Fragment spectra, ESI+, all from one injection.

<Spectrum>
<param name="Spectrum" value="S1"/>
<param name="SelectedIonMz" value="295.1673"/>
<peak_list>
<peak mz="295.165" intensity="99" label="C15H23N2O4+ precursor"/>
<peak mz="232.930" intensity="3"/>
<peak mz="196.115" intensity="8"/>
<peak mz="195.112" intensity="100" label="C10H15N2O2+ (C5H8O2 lost)"/>
<peak mz="177.104" intensity="7"/>
<peak mz="140.915" intensity="4"/>
<peak mz="136.062" intensity="5"/>
<peak mz="134.084" intensity="3"/>
<peak mz="133.076" intensity="25" label="C8H9N2+ (C7H14O4 lost)"/>
<peak mz="121.076" intensity="6" label="C7H9N2+ (C8H14O4 lost)"/>
<peak mz="107.063" intensity="4"/>
<peak mz="101.060" intensity="6" label="C5H9O2+ (C10H14N2O2 lost)"/>
<peak mz="95.062" intensity="4"/>
<peak mz="84.079" intensity="3"/>
</peak_list>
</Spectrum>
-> Tentative composition C15H23N2O4+. (p = 0.61). tR 2.4 min.

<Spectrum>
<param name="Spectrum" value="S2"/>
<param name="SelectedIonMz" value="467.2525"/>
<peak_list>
<peak mz="467.251" intensity="100" label="C22H35N4O7+ precursor"/>
<peak mz="426.245" intensity="3"/>
<peak mz="425.240" intensity="12"/>
<peak mz="423.262" intensity="8" label="C21H35N4O5+ (CO2 lost)"/>
<peak mz="381.247" intensity="3" label="C19H33N4O4+ (C3H2O3 lost)"/>
<peak mz="380.216" intensity="5" label="C19H30N3O5+ (C3H5NO2 lost)"/>
<peak mz="363.207" intensity="4"/>
<peak mz="362.207" intensity="19" label="C19H28N3O4+ (C3H7NO3 lost)"/>
<peak mz="319.219" intensity="3"/>
<peak mz="318.219" intensity="13" label="C20H30O3+•"/>
<peak mz="252.176" intensity="4"/>
<peak mz="193.133" intensity="4" label="C11H17N2O+"/>
<peak mz="191.116" intensity="8"/>
<peak mz="84.080" intensity="4" label="C5H10N+"/>
</peak_list>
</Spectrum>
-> Tentative composition C22H35N4O7+. (p = 0.58). tR 2.5 min.
Structure candidates for C22H34N4O7 [M+H]+, most likely first: CC(=O)NC(CCCCN=c1ccn(CCCCC(NC(C)=O)C(=O)O)c(C)c1O)C(=O)O 23%; something else 77%

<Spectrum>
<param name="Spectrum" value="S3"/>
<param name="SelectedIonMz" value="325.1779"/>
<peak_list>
<peak mz="325.176" intensity="100" label="C16H25N2O5+ precursor"/>
<peak mz="307.164" intensity="6" label="C16H23N2O4+ (H2O lost)"/>
<peak mz="226.126" intensity="3"/>
<peak mz="225.124" intensity="22"/>
<peak mz="208.111" intensity="2" label="C15H14N+ (CH11NO5 lost)"/>
<peak mz="207.113" intensity="17" label="C11H15N2O2+ (C5H10O3 lost)"/>
<peak mz="182.048" intensity="3"/>
<peak mz="163.087" intensity="3" label="C9H11N2O+ (C7H14O4 lost)"/>
<peak mz="126.056" intensity="8"/>
<peak mz="125.071" intensity="5" label="C6H9N2O+"/>
<peak mz="124.062" intensity="3" label="C6H8N2O+•"/>
<peak mz="120.083" intensity="2"/>
<peak mz="101.059" intensity="3" label="C5H9O2+"/>
<peak mz="82.066" intensity="2"/>
</peak_list>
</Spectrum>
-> Likely formula C16H24N2O5 ([M+H]+, ion C16H25N2O5+). This scan alone may not settle the call. (p = 0.73). tR 2.8 min.

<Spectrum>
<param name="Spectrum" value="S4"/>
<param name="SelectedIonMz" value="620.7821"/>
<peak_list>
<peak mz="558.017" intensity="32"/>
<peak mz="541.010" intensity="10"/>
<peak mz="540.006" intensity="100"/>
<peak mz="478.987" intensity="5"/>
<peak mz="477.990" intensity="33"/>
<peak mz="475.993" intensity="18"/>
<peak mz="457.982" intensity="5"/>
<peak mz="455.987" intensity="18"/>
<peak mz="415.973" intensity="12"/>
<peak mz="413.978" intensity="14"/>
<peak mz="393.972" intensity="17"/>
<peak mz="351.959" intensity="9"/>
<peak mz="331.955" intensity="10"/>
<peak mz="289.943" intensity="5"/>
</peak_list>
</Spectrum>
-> Reads as inorganic or metal-containing ion. This scan alone may not settle the call. (p = 0.65). tR 3.2 min.

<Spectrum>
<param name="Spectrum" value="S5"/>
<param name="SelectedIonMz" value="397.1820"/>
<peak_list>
<peak mz="236.158" intensity="2"/>
<peak mz="235.154" intensity="14"/>
<peak mz="234.149" intensity="100" label="C14H20NO2+ (C5H9NO3S lost)"/>
<peak mz="216.138" intensity="17" label="C14H18NO+ (C5H11NO4S lost)"/>
<peak mz="204.104" intensity="3"/>
<peak mz="201.116" intensity="2"/>
<peak mz="192.139" intensity="16"/>
<peak mz="188.111" intensity="3"/>
<peak mz="177.112" intensity="2"/>
<peak mz="176.108" intensity="12"/>
<peak mz="164.105" intensity="2"/>
<peak mz="164.070" intensity="2"/>
<peak mz="162.093" intensity="3"/>
<peak mz="148.077" intensity="6"/>
</peak_list>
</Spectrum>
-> Tentative composition C19H29N2O5S+. (p = 0.56). tR 3.7 min.

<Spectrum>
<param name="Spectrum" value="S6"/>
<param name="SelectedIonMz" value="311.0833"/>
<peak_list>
<peak mz="311.081" intensity="16" label="C12H15N4O4S+ precursor"/>
<peak mz="245.103" intensity="11" label="C12H13N4O2+ (H2O2S lost)"/>
<peak mz="230.080" intensity="4"/>
<peak mz="218.023" intensity="9" label="C6H8N3O4S+ (C6H7N lost)"/>
<peak mz="173.058" intensity="9"/>
<peak mz="157.080" intensity="7"/>
<peak mz="156.076" intensity="100" label="C6H10N3O2+ (C6H5NO2S lost)"/>
<peak mz="156.011" intensity="36" label="C6H6NO2S+ (C6H9N3O2 lost)"/>
<peak mz="155.068" intensity="7"/>
<peak mz="154.061" intensity="10" label="C6H8N3O2+ (C6H7NO2S lost)"/>
<peak mz="141.053" intensity="4"/>
<peak mz="127.050" intensity="4"/>
<peak mz="108.044" intensity="39" label="C6H6NO+"/>
<peak mz="92.049" intensity="26" label="C6H6N+"/>
</peak_list>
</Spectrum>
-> Likely Sulfadimethoxine, COc1cc(NS(=O)(=O)c2ccc(N)cc2)nc(OC)n1 (C12H14N4O4S, [M+H]+). Likely class: Benzene and substituted derivatives. (p = 0.79). tR 3.9 min.
Structure candidates for C12H14N4O4S [M+H]+, most likely first: Sulfadimethoxine, COc1cc(NS(=O)(=O)c2ccc(N)cc2)nc(OC)n1 79%; sulphamoprine, COc1cc(OC)nc(NS(=O)(=O)c2ccc(N)cc2)n1 9%; Sulfadoxine, COc1ncnc(NS(=O)(=O)c2ccc(N)cc2)c1OC 5%; something else 7%

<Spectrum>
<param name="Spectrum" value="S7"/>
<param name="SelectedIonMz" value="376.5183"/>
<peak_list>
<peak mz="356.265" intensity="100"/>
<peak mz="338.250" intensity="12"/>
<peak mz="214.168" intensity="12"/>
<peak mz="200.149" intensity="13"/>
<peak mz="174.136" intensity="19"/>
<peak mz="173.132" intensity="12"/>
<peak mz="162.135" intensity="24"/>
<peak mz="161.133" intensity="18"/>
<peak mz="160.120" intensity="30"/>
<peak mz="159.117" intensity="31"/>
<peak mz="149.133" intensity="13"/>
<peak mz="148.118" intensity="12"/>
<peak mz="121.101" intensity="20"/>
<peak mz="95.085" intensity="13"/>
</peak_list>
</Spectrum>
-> Small ions: 173.132 C13H17+, 159.117 C12H15+, 149.133 C11H17+, 121.101 C9H13+, 95.085 C7H11+. No confident formula. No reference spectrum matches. tR 4.8 min.

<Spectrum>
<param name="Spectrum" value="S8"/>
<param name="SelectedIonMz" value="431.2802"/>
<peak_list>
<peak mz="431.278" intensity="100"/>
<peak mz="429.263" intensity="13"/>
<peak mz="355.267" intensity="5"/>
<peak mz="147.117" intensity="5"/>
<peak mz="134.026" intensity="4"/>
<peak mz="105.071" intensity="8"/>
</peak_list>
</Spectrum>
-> Tentative composition C24H40NaO5+. tR 4.8 min.

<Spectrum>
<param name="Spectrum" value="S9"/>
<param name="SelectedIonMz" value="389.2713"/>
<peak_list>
<peak mz="371.258" intensity="29" label="C24H35O3+ (H2O lost)"/>
<peak mz="355.263" intensity="38"/>
<peak mz="354.252" intensity="27"/>
<peak mz="353.248" intensity="100" label="C24H33O2+ (2 H2O lost)"/>
<peak mz="335.237" intensity="90" label="C24H31O+ (3 H2O lost)"/>
<peak mz="317.227" intensity="35" label="C24H29+ (H8O4 lost)"/>
<peak mz="245.154" intensity="37" label="C16H21O2+ (C8H16O2 lost)"/>
<peak mz="227.143" intensity="33" label="C16H19O+ (C8H18O3 lost)"/>
<peak mz="209.133" intensity="31" label="C16H17+ (C8H20O4 lost)"/>
<peak mz="199.148" intensity="28" label="C15H19+ (C9H18O4 lost)"/>
<peak mz="197.132" intensity="28" label="C15H17+ (C9H20O4 lost)"/>
<peak mz="159.117" intensity="45" label="C12H15+"/>
<peak mz="157.101" intensity="32" label="C12H13+"/>
<peak mz="145.101" intensity="27" label="C11H13+"/>
</peak_list>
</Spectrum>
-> Tentatively CC(CCC(=O)O)C1CCC2C3C(=O)C(O)C4CC(O)CCC4(C)C3CCC12C or a related isomer (C24H38O5, [M+H-H2O]+). Likely class: Steroids and steroid derivatives. (p = 0.54). tR 4.9 min.
Structure candidates, most likely first: 3,12-Diketocholanic acid, CC(CCC(=O)O)C1CCC2C3CCC4CC(=O)CCC4(C)C3CC(=O)C12C as [M+H]+ 27%; CC(CCC(=O)O)C1CCC2C3C(=O)C(O)C4CC(O)CCC4(C)C3CCC12C as [M+H-H2O]+ 6%; 7-Ketodeoxycholic acid, CC(CCC(=O)O)C1CCC2C3C(=O)CC4CC(O)CCC4(C)C3CC(O)C12C as [M+H-H2O]+ 4%; 3,7-Diketocholanic acid, CC(CCC(=O)O)C1CCC2C3C(=O)CC4CC(=O)CCC4(C)C3CCC12C as [M+H]+ 3%; CC(CCC(=O)O)C1CCC2C3C(=O)CC4CC(O)CCC4(C)C3C(O)CC12C as [M+H-H2O]+ 3%; something else 57%

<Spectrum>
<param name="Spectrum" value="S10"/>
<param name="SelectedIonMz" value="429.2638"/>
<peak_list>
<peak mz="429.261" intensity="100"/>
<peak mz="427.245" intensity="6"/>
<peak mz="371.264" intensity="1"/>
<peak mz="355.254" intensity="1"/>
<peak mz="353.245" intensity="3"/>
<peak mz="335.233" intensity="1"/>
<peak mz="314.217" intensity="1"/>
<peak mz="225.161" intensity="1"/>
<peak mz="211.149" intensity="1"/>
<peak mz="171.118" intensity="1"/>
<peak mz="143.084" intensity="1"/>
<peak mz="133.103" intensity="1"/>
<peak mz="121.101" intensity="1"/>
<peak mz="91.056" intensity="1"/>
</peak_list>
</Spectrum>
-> The ion is C24H38NaO5+. tR 4.9 min.

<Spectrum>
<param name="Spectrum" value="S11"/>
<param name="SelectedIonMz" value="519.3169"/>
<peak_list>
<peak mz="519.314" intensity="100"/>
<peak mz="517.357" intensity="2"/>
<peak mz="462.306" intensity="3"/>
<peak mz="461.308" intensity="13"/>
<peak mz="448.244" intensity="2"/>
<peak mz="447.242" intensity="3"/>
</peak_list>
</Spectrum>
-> Likely CCCCCCCCOCCOCCOCCOCCOCCOCCOCCOCC(=O)O (C24H48O10, [M+Na]+). Likely class: Carboxylic acids and derivatives. (p = 0.72). tR 5.9 min.
Structure candidates for C24H48O10 [M+Na]+, most likely first: CCCCCCCCOCCOCCOCCOCCOCCOCCOCCOCC(=O)O 72%; something else 28%

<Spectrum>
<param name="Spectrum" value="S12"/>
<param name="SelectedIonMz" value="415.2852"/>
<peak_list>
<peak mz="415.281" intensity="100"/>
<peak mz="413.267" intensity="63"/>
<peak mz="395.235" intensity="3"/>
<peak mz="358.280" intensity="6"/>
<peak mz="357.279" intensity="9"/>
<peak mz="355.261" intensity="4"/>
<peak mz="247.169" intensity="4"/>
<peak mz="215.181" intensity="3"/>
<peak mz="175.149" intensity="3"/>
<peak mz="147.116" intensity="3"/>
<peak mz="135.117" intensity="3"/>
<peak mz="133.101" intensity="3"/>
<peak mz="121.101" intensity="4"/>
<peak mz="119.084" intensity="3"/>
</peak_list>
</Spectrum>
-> The ion is C24H40NaO4+. tR 6.0 min.

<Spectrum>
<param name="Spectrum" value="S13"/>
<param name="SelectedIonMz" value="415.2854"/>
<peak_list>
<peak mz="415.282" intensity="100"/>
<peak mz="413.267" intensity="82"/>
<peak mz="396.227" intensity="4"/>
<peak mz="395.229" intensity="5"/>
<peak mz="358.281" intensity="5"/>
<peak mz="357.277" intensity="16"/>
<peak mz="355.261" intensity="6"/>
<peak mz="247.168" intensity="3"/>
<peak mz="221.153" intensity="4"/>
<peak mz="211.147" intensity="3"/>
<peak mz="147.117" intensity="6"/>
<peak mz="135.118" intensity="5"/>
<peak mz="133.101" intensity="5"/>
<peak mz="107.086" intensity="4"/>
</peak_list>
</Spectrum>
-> The ion is C24H40NaO4+. tR 6.0 min.

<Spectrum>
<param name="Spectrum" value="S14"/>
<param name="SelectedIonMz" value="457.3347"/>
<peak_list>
<peak mz="401.287" intensity="100"/>
<peak mz="233.153" intensity="65" label="C15H21O2+"/>
<peak mz="213.162" intensity="53"/>
<peak mz="203.176" intensity="54"/>
<peak mz="199.147" intensity="61" label="C15H19+"/>
<peak mz="193.158" intensity="48" label="C13H21O+"/>
<peak mz="189.162" intensity="86" label="C14H21+"/>
<peak mz="187.148" intensity="66" label="C14H19+"/>
<peak mz="185.132" intensity="54" label="C14H17+"/>
<peak mz="175.147" intensity="80" label="C13H19+"/>
<peak mz="173.132" intensity="61" label="C13H17+"/>
<peak mz="149.095" intensity="100" label="C10H13O+"/>
<peak mz="145.101" intensity="48" label="C11H13+"/>
<peak mz="121.100" intensity="60" label="C9H13+"/>
</peak_list>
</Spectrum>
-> Likely formula C29H44O4 ([M+H]+, ion C29H45O4+). (p = 0.79). tR 6.6 min.
Structure candidates for C29H44O4 [M+H]+, most likely first: 30-Norhederagenin, C=C1CCC2(C(=O)O)CCC3(C)C(=CCC4C5(C)CCC(O)C(C)(CO)C5CCC43C)C2C1 10%; CC(C)=CCCC1=C2C(CC3(C)C2CC(O)C2C4(C)CCC(O)C(C)C4CCC23C)OC1=O 4%; something else 86%

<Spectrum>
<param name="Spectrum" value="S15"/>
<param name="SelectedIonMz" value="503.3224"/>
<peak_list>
<peak mz="503.320" intensity="100" label="C24H48NaO9+ precursor"/>
<peak mz="501.295" intensity="8"/>
<peak mz="445.317" intensity="12" label="C24H45O7+ (H3NaO2 lost)"/>
<peak mz="371.158" intensity="3"/>
</peak_list>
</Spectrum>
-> Likely formula C24H48O9 ([M+Na]+, ion C24H48NaO9+). This scan alone may not settle the call. (p = 0.74). tR 6.6 min.
Structure candidates for C24H48O9 [M+Na]+, most likely first: CCCCCCCCCCOCCOCCOCCOCCOCCOCCOCC(=O)O 33%; something else 67%

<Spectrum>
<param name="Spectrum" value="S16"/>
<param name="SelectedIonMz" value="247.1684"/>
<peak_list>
<peak mz="212.144" intensity="6"/>
<peak mz="203.138" intensity="7"/>
<peak mz="165.114" intensity="9"/>
<peak mz="149.093" intensity="4"/>
<peak mz="148.085" intensity="17"/>
<peak mz="125.090" intensity="5"/>
<peak mz="124.086" intensity="100" label="C6H10N3+ (C6H9N3 lost)"/>
<peak mz="116.969" intensity="9"/>
<peak mz="107.060" intensity="11" label="C6H7N2+ (C6H12N4 lost)"/>
<peak mz="100.976" intensity="5"/>
<peak mz="84.963" intensity="4"/>
</peak_list>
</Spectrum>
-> Tentative composition C12H19N6+. This scan alone may not settle the call. (p = 0.83). tR 7.8 min.

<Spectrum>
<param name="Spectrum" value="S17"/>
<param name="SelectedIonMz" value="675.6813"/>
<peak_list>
<peak mz="346.788" intensity="6"/>
<peak mz="339.344" intensity="20"/>
<peak mz="338.343" intensity="100" label="C22H44NO+"/>
<peak mz="322.318" intensity="6"/>
<peak mz="321.314" intensity="22" label="C22H41O+"/>
<peak mz="303.305" intensity="11" label="C22H39+"/>
<peak mz="254.251" intensity="7"/>
<peak mz="198.183" intensity="7"/>
<peak mz="139.111" intensity="6" label="C9H15O+"/>
<peak mz="137.131" intensity="7"/>
<peak mz="125.096" intensity="6" label="C8H13O+"/>
<peak mz="121.103" intensity="6"/>
<peak mz="97.102" intensity="8" label="C7H13+"/>
<peak mz="80.948" intensity="9"/>
</peak_list>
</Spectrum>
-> The ion is C44H87N2O2+. This scan alone may not settle the call. (p = 0.97). tR 9.2 min.

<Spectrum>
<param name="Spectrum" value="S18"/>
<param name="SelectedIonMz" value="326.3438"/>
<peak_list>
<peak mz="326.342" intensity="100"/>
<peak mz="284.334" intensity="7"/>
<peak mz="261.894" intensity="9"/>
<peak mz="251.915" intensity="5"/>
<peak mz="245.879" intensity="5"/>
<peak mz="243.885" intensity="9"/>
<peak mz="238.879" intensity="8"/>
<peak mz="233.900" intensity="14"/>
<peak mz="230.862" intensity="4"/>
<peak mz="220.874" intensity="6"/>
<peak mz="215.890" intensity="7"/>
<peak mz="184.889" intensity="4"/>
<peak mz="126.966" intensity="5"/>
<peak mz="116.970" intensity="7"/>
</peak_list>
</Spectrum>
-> The ion is C21H44NO+. This scan alone may not settle the call. tR 9.6 min.

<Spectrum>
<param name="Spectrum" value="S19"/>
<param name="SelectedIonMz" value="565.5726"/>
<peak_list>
<peak mz="565.565" intensity="7" label="C36H73N2O2+ precursor"/>
<peak mz="327.336" intensity="21" label="C20H43N2O+"/>
<peak mz="311.316" intensity="16"/>
<peak mz="310.310" intensity="100" label="C20H40NO+"/>
<peak mz="309.324" intensity="8" label="C20H41N2+"/>
<peak mz="299.307" intensity="24" label="C18H39N2O+"/>
<peak mz="284.818" intensity="7"/>
<peak mz="283.283" intensity="15"/>
<peak mz="282.279" intensity="76" label="C18H36NO+"/>
<peak mz="281.294" intensity="14" label="C18H37N2+"/>
<peak mz="184.890" intensity="9"/>
<peak mz="137.055" intensity="5"/>
<peak mz="123.043" intensity="6"/>
<peak mz="80.947" intensity="10"/>
</peak_list>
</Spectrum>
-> [M+H]+ of C36H72N2O2; probably N-[2-(hexadecanoylamino)ethyl]octadecanamide, CCCCCCCCCCCCCCCCCC(=O)NCCNC(=O)CCCCCCCCCCCCCCC or a near isomer. (p = 0.73). tR 9.8 min.
Structure candidates for C36H72N2O2 [M+H]+, most likely first: N-[2-(hexadecanoylamino)ethyl]octadecanamide, CCCCCCCCCCCCCCCCCC(=O)NCCNC(=O)CCCCCCCCCCCCCCC 73%; something else 27%

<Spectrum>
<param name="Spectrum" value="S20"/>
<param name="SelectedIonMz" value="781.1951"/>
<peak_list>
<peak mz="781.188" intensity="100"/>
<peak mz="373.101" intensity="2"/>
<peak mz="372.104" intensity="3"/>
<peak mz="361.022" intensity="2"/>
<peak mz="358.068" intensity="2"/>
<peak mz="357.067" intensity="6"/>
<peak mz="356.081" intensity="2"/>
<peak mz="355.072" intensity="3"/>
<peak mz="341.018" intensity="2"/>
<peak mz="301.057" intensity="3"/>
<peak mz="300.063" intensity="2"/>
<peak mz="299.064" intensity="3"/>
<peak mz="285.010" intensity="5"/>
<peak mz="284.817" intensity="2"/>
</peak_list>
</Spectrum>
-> Reads as siloxane background ion. This scan alone may not settle the call. (p = 0.93). tR 10.0 min.

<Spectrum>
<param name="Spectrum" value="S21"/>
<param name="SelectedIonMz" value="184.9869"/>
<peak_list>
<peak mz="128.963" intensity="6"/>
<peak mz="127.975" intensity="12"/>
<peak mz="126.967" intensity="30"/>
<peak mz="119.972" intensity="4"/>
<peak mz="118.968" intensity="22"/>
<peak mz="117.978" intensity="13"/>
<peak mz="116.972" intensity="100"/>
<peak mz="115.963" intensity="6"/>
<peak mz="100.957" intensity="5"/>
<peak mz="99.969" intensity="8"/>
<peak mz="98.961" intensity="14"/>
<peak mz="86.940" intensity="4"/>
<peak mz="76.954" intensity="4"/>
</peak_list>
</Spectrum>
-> Reads as inorganic or metal-containing ion. (p = 0.80). tR 10.5 min.

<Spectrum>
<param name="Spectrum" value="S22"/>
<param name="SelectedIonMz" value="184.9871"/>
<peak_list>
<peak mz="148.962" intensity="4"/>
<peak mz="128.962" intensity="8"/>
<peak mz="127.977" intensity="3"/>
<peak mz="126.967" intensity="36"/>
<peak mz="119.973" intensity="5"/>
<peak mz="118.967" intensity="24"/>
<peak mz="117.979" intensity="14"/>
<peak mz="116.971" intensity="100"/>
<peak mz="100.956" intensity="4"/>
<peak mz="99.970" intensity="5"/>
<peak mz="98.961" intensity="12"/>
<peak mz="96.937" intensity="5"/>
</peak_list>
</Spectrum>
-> Reads as inorganic or metal-containing ion. (p = 0.80). tR 10.5 min.

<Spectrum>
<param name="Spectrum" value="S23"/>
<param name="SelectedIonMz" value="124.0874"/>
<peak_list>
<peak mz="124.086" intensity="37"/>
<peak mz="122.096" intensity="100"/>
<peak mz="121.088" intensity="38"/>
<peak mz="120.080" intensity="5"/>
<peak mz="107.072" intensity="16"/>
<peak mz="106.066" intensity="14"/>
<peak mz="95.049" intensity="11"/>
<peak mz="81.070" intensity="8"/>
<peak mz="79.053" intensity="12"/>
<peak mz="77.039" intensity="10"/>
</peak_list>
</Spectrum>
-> Tentative composition C6H10N3+. The call may need more than this one scan. Much of the strong signal is not assigned to this ion. tR 11.2 min.

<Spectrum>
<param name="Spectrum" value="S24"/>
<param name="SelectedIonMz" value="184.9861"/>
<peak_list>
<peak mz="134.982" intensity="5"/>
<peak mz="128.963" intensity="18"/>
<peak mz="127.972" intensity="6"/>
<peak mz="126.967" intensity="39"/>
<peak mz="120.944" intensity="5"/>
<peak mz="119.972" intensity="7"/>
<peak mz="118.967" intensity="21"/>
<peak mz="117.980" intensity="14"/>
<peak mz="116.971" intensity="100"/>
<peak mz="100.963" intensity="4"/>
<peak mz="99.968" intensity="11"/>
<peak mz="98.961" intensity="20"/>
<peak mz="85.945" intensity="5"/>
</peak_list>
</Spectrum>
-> Reads as inorganic or metal-containing ion. (p = 0.80). tR 11.3 min.

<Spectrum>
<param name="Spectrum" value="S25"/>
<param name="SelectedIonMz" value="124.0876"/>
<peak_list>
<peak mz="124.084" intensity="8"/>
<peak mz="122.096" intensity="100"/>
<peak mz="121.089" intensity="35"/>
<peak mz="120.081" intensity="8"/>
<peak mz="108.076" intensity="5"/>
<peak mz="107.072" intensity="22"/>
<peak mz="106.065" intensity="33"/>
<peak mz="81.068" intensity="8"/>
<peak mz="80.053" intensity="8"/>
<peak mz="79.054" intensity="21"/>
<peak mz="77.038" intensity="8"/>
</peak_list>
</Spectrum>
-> Tentative composition C6H10N3+. This scan alone may not settle the call. Much of the strong signal is not assigned to this ion. tR 11.7 min.

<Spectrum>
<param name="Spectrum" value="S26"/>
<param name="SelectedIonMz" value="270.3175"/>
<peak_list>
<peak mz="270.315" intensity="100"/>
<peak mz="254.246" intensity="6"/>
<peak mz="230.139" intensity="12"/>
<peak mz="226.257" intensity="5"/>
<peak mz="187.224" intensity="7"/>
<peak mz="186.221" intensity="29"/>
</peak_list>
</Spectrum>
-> The ion is C18H40N+. tR 11.9 min.

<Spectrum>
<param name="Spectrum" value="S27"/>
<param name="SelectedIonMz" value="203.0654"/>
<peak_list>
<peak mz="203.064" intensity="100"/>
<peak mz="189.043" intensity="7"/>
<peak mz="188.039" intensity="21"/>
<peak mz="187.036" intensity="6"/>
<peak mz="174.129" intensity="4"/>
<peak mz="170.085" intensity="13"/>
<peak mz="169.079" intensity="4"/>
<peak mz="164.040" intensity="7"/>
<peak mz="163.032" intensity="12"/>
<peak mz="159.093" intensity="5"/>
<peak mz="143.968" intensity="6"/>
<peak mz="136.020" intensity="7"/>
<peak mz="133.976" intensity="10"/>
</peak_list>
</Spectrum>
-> The ion is C11H11N2S+. This scan alone may not settle the call. tR 12.0 min.

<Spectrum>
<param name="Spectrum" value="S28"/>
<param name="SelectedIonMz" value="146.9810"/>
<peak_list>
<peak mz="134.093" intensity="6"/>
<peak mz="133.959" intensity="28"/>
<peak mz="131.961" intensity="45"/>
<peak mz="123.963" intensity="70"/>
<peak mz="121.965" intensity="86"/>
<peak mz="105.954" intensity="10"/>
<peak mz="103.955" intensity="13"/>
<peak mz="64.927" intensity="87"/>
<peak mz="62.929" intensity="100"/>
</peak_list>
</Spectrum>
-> Reads as inorganic or metal-containing ion. (p = 0.80). tR 12.1 min.

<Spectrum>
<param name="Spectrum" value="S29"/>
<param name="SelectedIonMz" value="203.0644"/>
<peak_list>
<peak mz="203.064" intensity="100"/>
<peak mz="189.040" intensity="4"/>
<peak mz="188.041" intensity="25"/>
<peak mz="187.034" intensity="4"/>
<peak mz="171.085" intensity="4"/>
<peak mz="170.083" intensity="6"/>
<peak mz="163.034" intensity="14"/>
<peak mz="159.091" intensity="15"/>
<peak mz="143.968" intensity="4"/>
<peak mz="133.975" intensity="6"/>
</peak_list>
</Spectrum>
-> The ion is C11H11N2S+. This scan alone may not settle the call. tR 12.1 min.

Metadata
Organism: Mus musculus
Acquired on: maXis
Preparation in this study: Samples extracted in 1:1 methanol/water with sulfamethazine, homogenized, dried and resuspended with sulfadimethoxine; C18 reversed-phase UHPLC-MS/MS on a Q-Exactive.
Time: day 5 of C21
Material: feces
Genotype: TH-Cre
Treatment: control virus (no DREADD) with C21
Tags: mouse, enteric nervous system
